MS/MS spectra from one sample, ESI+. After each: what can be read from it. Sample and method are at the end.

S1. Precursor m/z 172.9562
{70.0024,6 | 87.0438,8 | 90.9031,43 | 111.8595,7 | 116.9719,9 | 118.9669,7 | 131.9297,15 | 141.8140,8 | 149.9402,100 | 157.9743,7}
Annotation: Likely inorganic or metal-containing ion. RT = 187 s

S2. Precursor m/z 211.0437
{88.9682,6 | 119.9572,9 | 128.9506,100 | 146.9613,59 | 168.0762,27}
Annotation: Likely inorganic or metal-containing ion. RT = 191 s

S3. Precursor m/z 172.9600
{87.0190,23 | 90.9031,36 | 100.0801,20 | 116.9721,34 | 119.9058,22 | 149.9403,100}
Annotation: Likely inorganic or metal-containing ion. RT = 198 s

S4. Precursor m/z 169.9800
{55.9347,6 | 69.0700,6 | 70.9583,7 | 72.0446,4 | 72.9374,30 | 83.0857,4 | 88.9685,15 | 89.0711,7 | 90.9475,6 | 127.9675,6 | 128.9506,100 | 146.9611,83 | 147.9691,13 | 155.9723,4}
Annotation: Likely inorganic or metal-containing ion. RT = 198 s

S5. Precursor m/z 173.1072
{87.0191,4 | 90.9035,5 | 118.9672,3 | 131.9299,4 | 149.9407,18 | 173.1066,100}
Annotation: Likely inorganic or metal-containing ion. RT = 192 s

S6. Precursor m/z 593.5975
{309.3261,27 <C20H41N2+> | 310.3091,100 <C20H40NO+> | 311.3126,13 | 327.3354,20 <C20H43N2O+>}
Annotation: Tentatively CCCCCCCCCCCCCCCCCC(=O)NCCNC(=O)CCCCCCCCCCCCCCCCC or a related isomer (C38H76N2O2, [M+H]+). Likely class: Fatty Acyls. RT = 183 s.
Possible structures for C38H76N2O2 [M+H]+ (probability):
CCCCCCCCCCCCCCCCCC(=O)NCCNC(=O)CCCCCCCCCCCCCCCCC, p=0.49
other, p=0.51

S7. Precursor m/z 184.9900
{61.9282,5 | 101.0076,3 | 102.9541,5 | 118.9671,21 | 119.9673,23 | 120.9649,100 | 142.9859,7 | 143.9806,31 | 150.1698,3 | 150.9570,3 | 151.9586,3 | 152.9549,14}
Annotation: Likely inorganic or metal-containing ion. RT = 185 s

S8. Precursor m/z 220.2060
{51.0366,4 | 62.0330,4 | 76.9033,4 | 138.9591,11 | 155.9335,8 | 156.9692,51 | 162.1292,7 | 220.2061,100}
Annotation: Likely inorganic or metal-containing ion. RT = 182 s

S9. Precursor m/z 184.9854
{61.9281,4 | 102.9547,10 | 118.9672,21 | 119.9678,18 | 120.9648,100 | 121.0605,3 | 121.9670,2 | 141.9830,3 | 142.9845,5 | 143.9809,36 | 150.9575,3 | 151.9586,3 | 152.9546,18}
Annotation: Likely inorganic or metal-containing ion. RT = 195 s

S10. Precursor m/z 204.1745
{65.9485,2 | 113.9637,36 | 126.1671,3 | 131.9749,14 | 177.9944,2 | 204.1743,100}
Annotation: Tentative composition C14H22N+. RT = 189 s

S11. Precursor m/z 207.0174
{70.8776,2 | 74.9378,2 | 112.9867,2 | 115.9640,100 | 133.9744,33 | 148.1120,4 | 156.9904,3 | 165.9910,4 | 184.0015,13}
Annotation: Likely inorganic or metal-containing ion. RT = 190 s

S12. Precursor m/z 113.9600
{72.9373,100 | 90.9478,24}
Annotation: Likely inorganic or metal-containing ion. This scan alone may not settle the call. RT = 184 s

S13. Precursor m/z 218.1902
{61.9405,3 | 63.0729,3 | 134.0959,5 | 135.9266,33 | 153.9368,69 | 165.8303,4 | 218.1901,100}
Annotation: Tentative composition C15H24N+. This scan alone may not settle the call. Much of the strong signal is not assigned to this ion. RT = 193 s

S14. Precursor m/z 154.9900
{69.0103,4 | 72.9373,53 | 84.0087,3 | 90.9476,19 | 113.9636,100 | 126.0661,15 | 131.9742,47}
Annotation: Likely inorganic or metal-containing ion. RT = 190 s

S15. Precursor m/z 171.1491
{72.0445,71 <C3H6NO+ (C6H13N lost)> | 72.9373,69 | 83.0856,25 <C6H11+ (C3H8N2O lost)> | 88.9320,11 | 89.0709,100 <C3H9N2O+ (C6H10 lost)> | 90.9477,28 | 99.9479,9 | 108.9583,7 | 116.9719,20 | 124.9527,7 | 129.9583,21 | 147.9696,39 | 148.9775,10 | 171.1490,99 <C9H19N2O+ (precursor)>}
Annotation: C9H19N2O+; most likely C9H18N2O as [M+H]+. No structure assigned. This scan alone may not settle the call. RT = 183 s.
Possible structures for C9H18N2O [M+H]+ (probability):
3-Cyclohexyl-1,1-dimethylurea, CN(C)C(=O)NC1CCCCC1, p=0.26
other, p=0.74

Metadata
Mass spectrometer: Q Exactive
Method: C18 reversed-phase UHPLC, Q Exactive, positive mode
Run type: blank
Dataset: SEED - Rat Cecum
Keywords: SEED, CMI, rat, cecum
